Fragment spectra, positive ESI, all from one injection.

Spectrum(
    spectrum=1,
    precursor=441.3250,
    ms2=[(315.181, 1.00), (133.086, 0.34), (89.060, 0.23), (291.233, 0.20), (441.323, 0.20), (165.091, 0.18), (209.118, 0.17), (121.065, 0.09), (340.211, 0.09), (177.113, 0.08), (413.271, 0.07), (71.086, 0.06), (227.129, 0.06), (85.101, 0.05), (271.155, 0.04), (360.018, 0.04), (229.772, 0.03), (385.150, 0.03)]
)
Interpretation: Fragments with one fitting formula: 165.091 C10H13O2+, 133.086 C6H13O3+, 89.060 C4H9O2+. Formula: undetermined. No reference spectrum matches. Collision energy 20.

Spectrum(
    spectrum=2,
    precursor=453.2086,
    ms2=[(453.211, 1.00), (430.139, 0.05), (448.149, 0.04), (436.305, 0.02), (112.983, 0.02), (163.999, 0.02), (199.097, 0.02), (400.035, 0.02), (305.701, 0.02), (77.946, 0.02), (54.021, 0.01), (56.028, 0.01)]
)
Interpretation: Tentative composition C18H38KO10+. Another ion of the same compound would help confirm this. Collision energy 20.

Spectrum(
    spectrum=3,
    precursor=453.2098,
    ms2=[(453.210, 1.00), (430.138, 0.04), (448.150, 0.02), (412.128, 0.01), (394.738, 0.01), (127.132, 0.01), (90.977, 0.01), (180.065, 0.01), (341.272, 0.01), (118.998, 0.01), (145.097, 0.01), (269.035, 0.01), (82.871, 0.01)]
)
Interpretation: Ion formula C18H38KO10+; adduct and structure open. Another ion of the same compound would help confirm this. Collision energy 20.

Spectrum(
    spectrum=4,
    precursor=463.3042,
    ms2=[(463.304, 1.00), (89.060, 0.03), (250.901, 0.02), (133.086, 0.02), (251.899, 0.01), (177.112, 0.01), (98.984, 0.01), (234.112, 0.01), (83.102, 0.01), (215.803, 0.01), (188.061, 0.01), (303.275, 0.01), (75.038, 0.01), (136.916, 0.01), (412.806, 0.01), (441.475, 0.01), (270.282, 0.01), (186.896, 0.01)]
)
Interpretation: Ion formula C25H44NaO6+; adduct and structure open. Another ion of the same compound would help confirm this. Collision energy 20.

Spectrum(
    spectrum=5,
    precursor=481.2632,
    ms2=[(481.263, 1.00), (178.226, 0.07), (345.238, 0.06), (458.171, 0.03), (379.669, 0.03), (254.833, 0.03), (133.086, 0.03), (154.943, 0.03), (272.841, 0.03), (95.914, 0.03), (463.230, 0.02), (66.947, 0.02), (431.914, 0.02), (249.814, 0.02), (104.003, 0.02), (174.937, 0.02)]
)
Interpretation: Tentative composition C20H42NaO11+. Another ion of the same compound would help confirm this. Collision energy 20.

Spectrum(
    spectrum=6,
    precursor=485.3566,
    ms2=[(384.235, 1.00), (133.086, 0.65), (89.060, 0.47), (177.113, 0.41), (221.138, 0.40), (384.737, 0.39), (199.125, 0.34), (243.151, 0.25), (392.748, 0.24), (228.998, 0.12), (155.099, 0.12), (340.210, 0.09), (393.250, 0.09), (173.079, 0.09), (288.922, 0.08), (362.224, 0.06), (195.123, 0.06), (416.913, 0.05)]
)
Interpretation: Fragments with one fitting formula: 133.086 C6H13O3+, 89.060 C4H9O2+. Formula: undetermined. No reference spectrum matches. Collision energy 20.

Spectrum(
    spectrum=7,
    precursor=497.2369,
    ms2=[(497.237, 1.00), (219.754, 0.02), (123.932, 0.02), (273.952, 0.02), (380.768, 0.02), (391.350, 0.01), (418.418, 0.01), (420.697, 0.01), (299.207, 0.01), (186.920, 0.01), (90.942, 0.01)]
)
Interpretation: Tentative composition C20H42KO11+. Another ion of the same compound would help confirm this. Collision energy 20.

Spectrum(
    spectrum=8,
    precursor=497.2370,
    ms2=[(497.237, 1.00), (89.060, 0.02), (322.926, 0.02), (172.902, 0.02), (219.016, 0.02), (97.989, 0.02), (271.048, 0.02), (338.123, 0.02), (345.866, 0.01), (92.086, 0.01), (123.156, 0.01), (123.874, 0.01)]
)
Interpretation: Tentative composition C20H42KO11+. Another ion of the same compound would help confirm this. Collision energy 20.

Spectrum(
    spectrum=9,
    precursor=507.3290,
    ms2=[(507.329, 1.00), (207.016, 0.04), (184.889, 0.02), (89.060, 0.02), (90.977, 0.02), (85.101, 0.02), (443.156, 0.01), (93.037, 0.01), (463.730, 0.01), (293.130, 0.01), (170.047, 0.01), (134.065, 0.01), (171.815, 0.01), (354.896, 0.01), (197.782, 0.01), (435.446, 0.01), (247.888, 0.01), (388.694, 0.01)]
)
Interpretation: Fragments with one fitting formula: 89.060 C4H9O2+, 85.101 C6H13+. Formula: undetermined. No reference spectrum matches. Collision energy 20.

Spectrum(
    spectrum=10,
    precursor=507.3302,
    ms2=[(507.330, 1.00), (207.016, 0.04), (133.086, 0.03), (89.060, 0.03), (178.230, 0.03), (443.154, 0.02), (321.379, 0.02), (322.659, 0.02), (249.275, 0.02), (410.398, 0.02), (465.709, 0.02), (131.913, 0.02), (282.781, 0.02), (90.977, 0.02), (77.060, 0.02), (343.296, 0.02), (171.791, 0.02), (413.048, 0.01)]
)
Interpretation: Fragments with one fitting formula: 133.086 C6H13O3+, 89.060 C4H9O2+, 77.060 C3H9O2+. Formula: undetermined. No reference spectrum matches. Collision energy 20.

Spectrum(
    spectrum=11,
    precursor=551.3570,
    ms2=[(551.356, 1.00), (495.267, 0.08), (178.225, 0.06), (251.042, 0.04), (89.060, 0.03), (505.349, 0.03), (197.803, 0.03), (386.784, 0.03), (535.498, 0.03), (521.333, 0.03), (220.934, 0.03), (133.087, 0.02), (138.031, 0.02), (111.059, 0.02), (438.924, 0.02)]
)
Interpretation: Fragments with one fitting formula: 133.087 C6H13O3+, 89.060 C4H9O2+. Formula: undetermined. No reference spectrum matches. Collision energy 20.

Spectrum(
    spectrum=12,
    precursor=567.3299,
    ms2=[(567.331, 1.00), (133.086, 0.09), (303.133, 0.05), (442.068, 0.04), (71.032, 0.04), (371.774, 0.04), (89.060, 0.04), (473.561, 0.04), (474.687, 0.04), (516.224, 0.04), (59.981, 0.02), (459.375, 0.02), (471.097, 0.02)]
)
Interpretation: Fragments with one fitting formula: 133.086 C6H13O3+, 89.060 C4H9O2+. Formula: undetermined. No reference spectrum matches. Collision energy 20.

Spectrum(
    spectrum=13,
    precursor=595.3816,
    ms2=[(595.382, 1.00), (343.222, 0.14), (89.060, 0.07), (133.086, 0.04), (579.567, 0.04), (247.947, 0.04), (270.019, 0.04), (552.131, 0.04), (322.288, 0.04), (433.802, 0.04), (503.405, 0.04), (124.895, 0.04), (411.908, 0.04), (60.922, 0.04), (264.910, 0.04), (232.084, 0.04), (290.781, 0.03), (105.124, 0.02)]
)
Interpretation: Fragments with one fitting formula: 133.086 C6H13O3+, 89.060 C4H9O2+. Formula: undetermined. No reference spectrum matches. Collision energy 20.

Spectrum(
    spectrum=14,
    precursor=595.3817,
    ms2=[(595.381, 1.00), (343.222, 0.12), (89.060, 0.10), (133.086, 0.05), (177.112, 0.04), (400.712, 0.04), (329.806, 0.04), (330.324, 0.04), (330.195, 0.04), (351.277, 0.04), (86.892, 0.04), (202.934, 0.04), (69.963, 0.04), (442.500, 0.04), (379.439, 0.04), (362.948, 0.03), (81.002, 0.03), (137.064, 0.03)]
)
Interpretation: Fragments with one fitting formula: 133.086 C6H13O3+, 89.060 C4H9O2+. Formula: undetermined. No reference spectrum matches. Collision energy 20.

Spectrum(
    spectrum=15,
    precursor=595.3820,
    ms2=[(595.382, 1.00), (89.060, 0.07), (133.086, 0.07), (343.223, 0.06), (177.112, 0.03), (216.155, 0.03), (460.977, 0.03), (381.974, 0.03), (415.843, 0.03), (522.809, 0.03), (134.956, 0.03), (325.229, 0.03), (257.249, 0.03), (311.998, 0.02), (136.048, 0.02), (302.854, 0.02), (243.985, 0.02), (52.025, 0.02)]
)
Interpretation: Fragments with one fitting formula: 133.086 C6H13O3+, 89.060 C4H9O2+. Formula: undetermined. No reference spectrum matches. Collision energy 20.

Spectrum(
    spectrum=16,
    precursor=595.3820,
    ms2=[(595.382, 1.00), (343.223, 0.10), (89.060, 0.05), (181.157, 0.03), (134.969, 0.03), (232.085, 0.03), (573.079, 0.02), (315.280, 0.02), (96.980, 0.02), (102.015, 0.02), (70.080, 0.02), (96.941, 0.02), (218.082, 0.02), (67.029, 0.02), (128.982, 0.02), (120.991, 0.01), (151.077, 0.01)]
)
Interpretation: Fragments with one fitting formula: 89.060 C4H9O2+, 67.029 C3H3N2+. Formula: undetermined. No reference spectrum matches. Collision energy 20.

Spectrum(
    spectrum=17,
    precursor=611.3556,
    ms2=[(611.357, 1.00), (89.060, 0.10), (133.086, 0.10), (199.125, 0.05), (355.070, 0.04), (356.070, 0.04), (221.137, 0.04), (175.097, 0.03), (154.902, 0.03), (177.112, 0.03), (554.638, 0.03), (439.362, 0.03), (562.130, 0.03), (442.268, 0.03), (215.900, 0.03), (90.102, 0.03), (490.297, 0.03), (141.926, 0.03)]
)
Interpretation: Fragments with one fitting formula: 133.086 C6H13O3+, 89.060 C4H9O2+. Formula: undetermined. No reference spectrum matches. Collision energy 20.

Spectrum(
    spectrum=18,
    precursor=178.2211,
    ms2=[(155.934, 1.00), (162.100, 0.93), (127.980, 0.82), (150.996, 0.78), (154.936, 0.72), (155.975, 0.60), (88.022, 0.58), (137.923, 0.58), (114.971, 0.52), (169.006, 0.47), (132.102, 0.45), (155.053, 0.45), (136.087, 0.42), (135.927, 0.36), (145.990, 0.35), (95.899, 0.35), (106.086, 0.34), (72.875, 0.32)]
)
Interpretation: Formula: undetermined. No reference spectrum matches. Collision energy 25.

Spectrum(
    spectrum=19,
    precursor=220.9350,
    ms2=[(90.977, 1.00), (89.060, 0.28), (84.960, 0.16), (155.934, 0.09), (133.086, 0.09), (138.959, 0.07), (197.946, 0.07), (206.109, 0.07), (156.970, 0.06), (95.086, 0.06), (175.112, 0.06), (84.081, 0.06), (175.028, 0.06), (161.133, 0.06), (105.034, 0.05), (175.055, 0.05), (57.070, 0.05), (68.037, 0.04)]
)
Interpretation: Reads as inorganic or metal-containing ion. Collision energy 25.

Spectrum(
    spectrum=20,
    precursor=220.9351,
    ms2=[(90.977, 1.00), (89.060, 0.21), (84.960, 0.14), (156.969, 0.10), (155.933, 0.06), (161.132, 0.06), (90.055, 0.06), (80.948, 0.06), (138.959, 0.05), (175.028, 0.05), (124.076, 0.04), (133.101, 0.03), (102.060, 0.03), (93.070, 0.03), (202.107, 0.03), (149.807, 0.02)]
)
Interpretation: Reads as inorganic or metal-containing ion. This scan alone may not settle the call. Collision energy 25.

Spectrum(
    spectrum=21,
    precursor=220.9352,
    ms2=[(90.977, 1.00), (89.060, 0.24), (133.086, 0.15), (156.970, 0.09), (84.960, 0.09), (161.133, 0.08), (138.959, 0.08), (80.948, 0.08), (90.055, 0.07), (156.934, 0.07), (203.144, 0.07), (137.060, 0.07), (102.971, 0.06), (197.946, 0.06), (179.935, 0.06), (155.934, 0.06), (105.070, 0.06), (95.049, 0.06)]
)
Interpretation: Reads as inorganic or metal-containing ion. This scan alone may not settle the call. Collision energy 25.

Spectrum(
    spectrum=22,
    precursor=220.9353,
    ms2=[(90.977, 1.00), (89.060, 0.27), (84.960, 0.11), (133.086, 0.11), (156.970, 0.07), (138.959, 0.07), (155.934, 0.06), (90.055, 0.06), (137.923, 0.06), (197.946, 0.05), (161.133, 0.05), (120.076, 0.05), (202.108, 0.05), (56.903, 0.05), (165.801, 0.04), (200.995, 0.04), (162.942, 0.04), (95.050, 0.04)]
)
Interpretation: Reads as inorganic or metal-containing ion. This scan alone may not settle the call. Collision energy 25.

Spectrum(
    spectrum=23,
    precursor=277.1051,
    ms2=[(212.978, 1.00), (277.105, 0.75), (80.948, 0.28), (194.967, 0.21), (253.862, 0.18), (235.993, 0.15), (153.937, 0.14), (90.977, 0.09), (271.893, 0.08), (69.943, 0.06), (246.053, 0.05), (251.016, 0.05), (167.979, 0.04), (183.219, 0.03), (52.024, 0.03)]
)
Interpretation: Ion formula C10H22KO6+; adduct and structure open. Another ion of the same compound would help confirm this. Much of the strong signal is not assigned to this ion. Collision energy 25.

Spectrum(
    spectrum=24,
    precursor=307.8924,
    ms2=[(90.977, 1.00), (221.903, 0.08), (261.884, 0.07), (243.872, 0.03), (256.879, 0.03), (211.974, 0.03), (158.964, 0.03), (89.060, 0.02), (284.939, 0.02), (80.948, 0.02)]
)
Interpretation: Reads as inorganic or metal-containing ion. Collision energy 25.

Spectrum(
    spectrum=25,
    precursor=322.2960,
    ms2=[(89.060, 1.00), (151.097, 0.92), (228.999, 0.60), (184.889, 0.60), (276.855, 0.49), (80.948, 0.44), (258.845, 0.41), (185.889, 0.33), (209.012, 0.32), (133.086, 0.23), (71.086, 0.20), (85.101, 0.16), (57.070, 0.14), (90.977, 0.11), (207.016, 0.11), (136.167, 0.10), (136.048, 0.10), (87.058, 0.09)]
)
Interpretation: Ion formula C17H40NO4+; adduct and structure open. This scan alone may not settle the call. Collision energy 25.

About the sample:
Organism listed for the study: Homo sapiens
Data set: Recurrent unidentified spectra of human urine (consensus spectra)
